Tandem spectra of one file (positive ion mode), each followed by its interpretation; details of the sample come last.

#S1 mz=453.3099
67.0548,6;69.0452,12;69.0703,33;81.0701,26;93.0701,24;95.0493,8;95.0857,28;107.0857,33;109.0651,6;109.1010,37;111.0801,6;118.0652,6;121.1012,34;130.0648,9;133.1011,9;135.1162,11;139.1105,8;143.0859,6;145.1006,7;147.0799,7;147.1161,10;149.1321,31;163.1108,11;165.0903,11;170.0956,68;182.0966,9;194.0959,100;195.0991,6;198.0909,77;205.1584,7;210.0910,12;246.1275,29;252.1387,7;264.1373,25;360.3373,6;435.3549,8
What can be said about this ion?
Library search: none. Formula candidates: C28H41N2O3+, score 0.34. Small ions: 170.0956 C12H12N+, 149.1321 C11H17+, 147.1161 C11H15+, 145.1006 C11H13+, 143.0859 C11H11+, 135.1162 C10H15+, 133.1011 C10H13+, 130.0648 C9H8N+, 121.1012 C9H13+, 118.0652 C8H8N+, 109.1010 C8H13+, 109.0651 C7H9O+, 107.0857 C8H11+, 95.0857 C7H11+, 93.0701 C7H9+, 81.0701 C6H9+, 69.0703 C5H9+, 69.0452 C3H5N2+, 67.0548 C5H7+. RT 10.2 min.

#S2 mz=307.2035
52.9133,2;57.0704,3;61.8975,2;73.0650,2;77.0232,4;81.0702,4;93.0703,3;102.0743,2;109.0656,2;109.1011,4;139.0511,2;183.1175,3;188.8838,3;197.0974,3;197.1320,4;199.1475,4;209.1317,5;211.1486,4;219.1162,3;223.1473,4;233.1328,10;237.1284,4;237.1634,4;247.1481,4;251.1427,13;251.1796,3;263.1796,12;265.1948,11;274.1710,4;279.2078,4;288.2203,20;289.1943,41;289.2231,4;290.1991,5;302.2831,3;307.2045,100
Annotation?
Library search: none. Formula: undetermined. Neutral losses: H2O to 289.1943, C2H2O to 265.1948, C4H8 to 251.1427. Small ions: 109.1011 C8H13+, 109.0656 C7H9O+, 93.0703 C7H9+, 81.0702 C6H9+, 77.0232 C2H5O3+, 57.0704 C4H9+. RT 10.2 min.

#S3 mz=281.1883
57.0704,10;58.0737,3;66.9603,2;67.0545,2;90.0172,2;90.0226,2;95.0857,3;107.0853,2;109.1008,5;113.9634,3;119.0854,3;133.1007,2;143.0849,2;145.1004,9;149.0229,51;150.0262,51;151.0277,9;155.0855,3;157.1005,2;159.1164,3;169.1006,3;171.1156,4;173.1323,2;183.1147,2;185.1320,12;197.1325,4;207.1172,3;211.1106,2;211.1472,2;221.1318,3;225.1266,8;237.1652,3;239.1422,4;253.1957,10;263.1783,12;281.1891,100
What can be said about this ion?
Best ion formula, uncertain: C20H25O+. RT 10.2 min.

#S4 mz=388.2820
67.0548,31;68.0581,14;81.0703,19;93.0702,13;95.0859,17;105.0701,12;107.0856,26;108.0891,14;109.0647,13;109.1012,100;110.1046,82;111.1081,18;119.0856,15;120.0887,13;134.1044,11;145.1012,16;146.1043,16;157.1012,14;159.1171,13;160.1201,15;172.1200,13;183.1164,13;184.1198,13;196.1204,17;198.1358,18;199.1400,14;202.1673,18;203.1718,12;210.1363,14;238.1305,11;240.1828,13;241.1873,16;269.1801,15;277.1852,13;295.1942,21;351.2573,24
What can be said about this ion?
Best ion formula, uncertain: C24H38NO3+. Some main peaks are unassigned, so the spectrum may be mixed. RT 10.2 min.

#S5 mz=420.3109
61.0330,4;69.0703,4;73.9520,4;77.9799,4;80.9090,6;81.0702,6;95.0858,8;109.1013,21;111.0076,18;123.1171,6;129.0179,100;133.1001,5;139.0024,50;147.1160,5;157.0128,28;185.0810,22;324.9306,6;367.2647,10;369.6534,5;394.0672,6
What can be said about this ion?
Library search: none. Formula candidates: C25H42NO4+, score 0.51; C22H46NO4S+, score 0.09. If right, neutral C25H41NO4, [M+H]+. If C25H42NO4+: assigned ions: 367.2647 C25H35O2+, 185.0810 C9H13O4+, 147.1160 C11H15+, 133.1001 C10H13+, 129.0179 C5H5O4+, 123.1171 C9H15+, 111.0076 C5H3O3+, 109.1013 C8H13+, 95.0858 C7H11+, 81.0702 C6H9+, 69.0703 C5H9+. RT 10.3 min.

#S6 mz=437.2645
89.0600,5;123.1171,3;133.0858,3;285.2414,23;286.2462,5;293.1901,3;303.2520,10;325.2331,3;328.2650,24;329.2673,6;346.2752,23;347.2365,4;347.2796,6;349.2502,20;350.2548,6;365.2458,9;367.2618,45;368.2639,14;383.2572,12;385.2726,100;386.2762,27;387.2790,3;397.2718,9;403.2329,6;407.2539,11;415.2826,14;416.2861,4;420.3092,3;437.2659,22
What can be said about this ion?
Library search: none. Formula: undetermined. Neutral losses: CH2O to 407.2539. Small ions: 89.0600 C4H9O2+. RT 10.4 min.

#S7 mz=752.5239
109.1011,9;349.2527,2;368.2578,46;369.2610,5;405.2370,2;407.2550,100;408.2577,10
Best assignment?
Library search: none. Formula candidates: C42H75NO8P+, score 0.12; C40H75NNaO10+, score 0.08. Small ions: 109.1011 C8H13+. RT 10.4 min.

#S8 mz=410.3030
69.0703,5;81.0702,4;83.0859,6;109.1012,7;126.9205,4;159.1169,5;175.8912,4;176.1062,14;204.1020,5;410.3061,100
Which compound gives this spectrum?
Best ion formula, uncertain: C27H40NO2+. (p = 0.71). RT 10.4 min.
Peaks: 69.0703 C5H9+; 81.0702 C6H9+; 83.0859 C6H11+; 109.1012 C8H13+; 159.1169 C12H15+; 176.1062 C11H14NO+; 204.1020 C12H14NO2+; 410.3061 C27H40NO2+ precursor

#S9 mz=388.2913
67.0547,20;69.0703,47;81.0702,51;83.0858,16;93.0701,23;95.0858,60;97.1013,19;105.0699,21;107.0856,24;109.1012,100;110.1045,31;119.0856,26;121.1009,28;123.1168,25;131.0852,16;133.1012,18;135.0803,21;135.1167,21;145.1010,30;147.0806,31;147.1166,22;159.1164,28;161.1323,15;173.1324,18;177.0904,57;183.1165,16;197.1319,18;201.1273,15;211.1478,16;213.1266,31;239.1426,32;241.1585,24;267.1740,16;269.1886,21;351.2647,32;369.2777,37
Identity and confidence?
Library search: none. Formula: undetermined. Small ions: 173.1324 C13H17+, 161.1323 C12H17+, 159.1164 C12H15+, 147.1166 C11H15+, 145.1010 C11H13+, 135.1167 C10H15+, 133.1012 C10H13+, 131.0852 C10H11+, 123.1168 C9H15+, 121.1009 C9H13+, 119.0856 C9H11+, 109.1012 C8H13+, 107.0856 C8H11+, 105.0699 C8H9+, 97.1013 C7H13+, 95.0858 C7H11+, 93.0701 C7H9+, 83.0858 C6H11+, 81.0702 C6H9+, 69.0703 C5H9+, 67.0547 C5H7+. RT 10.5 min.

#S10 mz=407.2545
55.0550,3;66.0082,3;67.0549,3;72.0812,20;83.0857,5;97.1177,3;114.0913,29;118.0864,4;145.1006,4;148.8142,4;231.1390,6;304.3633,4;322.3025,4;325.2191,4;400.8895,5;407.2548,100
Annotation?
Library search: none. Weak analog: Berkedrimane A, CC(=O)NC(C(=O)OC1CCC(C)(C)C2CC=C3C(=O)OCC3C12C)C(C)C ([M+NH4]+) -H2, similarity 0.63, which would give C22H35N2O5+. Formula: undetermined. Small ions: 145.1006 C11H13+, 118.0864 C5H12NO2+, 83.0857 C6H11+, 72.0812 C4H10N+, 67.0549 C5H7+, 55.0550 C4H7+. RT 10.5 min.

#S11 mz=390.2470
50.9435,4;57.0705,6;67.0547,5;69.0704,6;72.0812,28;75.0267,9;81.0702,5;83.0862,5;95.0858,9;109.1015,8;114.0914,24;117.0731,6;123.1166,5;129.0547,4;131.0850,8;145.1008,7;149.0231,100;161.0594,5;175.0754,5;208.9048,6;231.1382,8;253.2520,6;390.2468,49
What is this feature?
Best ion formula, uncertain: C19H36NO7+. This spectrum alone may not be enough to confirm it. (p = 0.53). RT 10.6 min.
Peaks: 57.0705 C4H9+; 67.0547 C5H7+; 69.0704 C5H9+; 72.0812 C4H10N+; 81.0702 C6H9+; 83.0862 C6H11+; 95.0858 C7H11+; 109.1015 C8H13+; 114.0914 C6H12NO+; 123.1166 C9H15+; 129.0547 C6H9O3+; 131.0850 C10H11+; 145.1008 C11H13+; 149.0231 C8H5O3+; 161.0594 C10H9O2+; 175.0754 C11H11O2+; 253.2520 C17H33O+; 390.2468 C19H36NO7+ precursor

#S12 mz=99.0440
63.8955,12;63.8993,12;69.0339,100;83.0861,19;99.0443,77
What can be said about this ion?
Ion C5H7O2+, likely [M+H]+ of C5H6O2; structure open. (p = 0.88). RT 10.6 min.
Peaks: 69.0339 C4H5O+; 99.0443 C5H7O2+ precursor

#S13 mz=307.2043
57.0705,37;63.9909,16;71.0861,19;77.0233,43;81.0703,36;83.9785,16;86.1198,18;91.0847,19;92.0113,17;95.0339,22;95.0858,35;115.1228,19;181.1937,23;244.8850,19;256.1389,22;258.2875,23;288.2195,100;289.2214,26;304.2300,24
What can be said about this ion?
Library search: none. Formula: undetermined. Small ions: 115.1228 C6H15N2+, 95.0858 C7H11+, 81.0703 C6H9+, 77.0233 C2H5O3+, 71.0861 C5H11+, 57.0705 C4H9+. RT 10.6 min.

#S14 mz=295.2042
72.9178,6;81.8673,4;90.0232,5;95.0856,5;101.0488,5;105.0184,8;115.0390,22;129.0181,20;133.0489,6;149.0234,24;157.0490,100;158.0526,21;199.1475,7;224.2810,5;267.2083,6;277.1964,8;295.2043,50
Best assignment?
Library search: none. Formula: undetermined. Small ions: 95.0856 C7H11+. RT 10.7 min.

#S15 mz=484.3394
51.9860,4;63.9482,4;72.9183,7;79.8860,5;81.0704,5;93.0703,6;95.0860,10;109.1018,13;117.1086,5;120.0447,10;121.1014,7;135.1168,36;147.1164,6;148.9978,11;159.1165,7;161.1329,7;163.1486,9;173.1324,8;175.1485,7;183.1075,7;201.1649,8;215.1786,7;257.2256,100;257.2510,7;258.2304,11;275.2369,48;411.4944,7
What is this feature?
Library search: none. Formula: undetermined. Small ions: 173.1324 C13H17+, 163.1486 C12H19+, 161.1329 C12H17+, 159.1165 C12H15+, 147.1164 C11H15+, 135.1168 C10H15+, 121.1014 C9H13+, 109.1018 C8H13+, 95.0860 C7H11+, 93.0703 C7H9+. RT 10.7 min.

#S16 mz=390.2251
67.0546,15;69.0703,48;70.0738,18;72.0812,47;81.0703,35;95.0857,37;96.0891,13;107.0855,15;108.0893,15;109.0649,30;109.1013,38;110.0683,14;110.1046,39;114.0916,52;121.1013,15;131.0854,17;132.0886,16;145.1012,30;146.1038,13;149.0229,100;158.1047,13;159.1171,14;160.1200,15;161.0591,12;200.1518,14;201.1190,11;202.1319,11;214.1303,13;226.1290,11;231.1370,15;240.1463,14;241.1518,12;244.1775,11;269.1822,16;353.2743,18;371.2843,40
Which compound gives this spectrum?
Best ion formula, uncertain: C22H32NO5+. (p = 0.55). RT 10.7 min.
Peaks: 67.0546 C5H7+; 69.0703 C5H9+; 72.0812 C4H10N+; 81.0703 C6H9+; 95.0857 C7H11+; 107.0855 C8H11+; 109.0649 C7H9O+; 109.1013 C8H13+; 114.0916 C6H12NO+; 121.1013 C9H13+; 131.0854 C10H11+; 145.1012 C11H13+; 149.0229 C8H5O3+; 159.1171 C12H15+; 161.0591 C10H9O2+; 231.1370 C15H19O2+

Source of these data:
Organisms in the study include: Bacteria, Fungi
Mass spectrometer: Q Exactive Plus
Run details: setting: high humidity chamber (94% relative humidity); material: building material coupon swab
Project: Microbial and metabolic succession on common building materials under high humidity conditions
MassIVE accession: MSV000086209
